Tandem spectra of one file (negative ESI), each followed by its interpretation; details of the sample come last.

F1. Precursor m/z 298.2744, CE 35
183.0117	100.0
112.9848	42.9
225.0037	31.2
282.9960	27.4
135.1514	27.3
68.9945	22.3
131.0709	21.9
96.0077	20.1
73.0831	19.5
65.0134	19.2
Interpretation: Ion formula probably C18H36NO2-.

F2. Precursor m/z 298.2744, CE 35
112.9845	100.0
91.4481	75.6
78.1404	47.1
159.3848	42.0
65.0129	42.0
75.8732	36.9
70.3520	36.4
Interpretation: Ion formula C18H36NO2-; adduct and structure open. Much of the strong signal is not assigned to this ion.

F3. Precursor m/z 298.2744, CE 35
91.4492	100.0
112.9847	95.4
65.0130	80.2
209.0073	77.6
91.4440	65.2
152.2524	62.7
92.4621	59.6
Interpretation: Ion formula probably C18H36NO2-. Much of the strong signal is not assigned to this ion.

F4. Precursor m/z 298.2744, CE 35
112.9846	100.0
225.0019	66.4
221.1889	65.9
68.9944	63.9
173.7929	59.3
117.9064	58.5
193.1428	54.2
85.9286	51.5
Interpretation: Ion formula probably C18H36NO2-. Much of the strong signal is not assigned to this ion.

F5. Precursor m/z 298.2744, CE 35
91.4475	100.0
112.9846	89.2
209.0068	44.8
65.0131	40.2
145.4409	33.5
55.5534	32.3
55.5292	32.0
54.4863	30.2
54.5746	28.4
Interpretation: Ion formula probably C18H36NO2-. Much of the strong signal is not assigned to this ion.

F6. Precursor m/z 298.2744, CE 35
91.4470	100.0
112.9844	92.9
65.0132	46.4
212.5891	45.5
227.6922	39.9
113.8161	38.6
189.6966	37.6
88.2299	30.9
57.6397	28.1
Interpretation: Ion formula C18H36NO2-; adduct and structure open. This scan alone may not settle the call. Much of the strong signal is not assigned to this ion.

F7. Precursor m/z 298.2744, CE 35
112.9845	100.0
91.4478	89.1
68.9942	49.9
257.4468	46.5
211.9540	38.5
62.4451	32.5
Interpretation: Ion formula C18H36NO2-; adduct and structure open. Much of the strong signal is not assigned to this ion.

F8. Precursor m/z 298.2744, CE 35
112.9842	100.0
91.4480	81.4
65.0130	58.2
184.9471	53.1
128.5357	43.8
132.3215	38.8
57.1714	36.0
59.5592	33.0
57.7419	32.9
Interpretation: Ion formula probably C18H36NO2-. Much of the strong signal is not assigned to this ion.

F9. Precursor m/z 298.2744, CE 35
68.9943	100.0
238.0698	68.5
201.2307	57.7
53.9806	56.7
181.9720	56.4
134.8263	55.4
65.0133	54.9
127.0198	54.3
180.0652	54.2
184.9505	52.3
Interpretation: Ion formula probably C18H36NO2-. Much of the strong signal is not assigned to this ion.

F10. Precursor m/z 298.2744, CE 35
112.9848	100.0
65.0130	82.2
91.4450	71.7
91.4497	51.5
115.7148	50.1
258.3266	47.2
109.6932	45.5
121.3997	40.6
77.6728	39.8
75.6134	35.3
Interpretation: Ion formula C18H36NO2-; adduct and structure open. Much of the strong signal is not assigned to this ion.

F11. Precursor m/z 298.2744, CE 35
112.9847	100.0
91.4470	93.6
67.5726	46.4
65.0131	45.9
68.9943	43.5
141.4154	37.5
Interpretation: Ion formula probably C18H36NO2-. Much of the strong signal is not assigned to this ion.

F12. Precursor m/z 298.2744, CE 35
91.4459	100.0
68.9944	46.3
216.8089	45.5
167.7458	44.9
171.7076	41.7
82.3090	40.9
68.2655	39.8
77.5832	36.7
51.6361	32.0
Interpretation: Ion formula C18H36NO2-; adduct and structure open. This scan alone may not settle the call. Much of the strong signal is not assigned to this ion.

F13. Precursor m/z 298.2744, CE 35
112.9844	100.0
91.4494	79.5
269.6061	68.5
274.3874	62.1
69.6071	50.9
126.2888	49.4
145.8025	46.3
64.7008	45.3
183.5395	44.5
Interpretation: Ion formula C18H36NO2-; adduct and structure open. This scan alone may not settle the call. Much of the strong signal is not assigned to this ion.

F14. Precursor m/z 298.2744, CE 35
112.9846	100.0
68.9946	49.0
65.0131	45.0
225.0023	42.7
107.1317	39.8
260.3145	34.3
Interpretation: Ion formula probably C18H36NO2-. Much of the strong signal is not assigned to this ion.

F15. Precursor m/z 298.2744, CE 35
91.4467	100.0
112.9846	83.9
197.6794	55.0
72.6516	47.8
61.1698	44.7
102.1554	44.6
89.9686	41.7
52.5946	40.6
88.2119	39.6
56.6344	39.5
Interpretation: Ion formula C18H36NO2-; adduct and structure open. This scan alone may not settle the call. Much of the strong signal is not assigned to this ion.

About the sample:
Organism or sample type: Homo sapiens
Mass spectrometer: Thermo LTQ XL
Run type: standard
Material: lung tissue
Sample metadata: chromatography: Reversed phase; ACQUITY UPLC BEH C18 (50 x 2.1mm,1.7um)
Study: Tissue Lipidomic Profiling for Detection of Non-Small Cell Lung Cancer
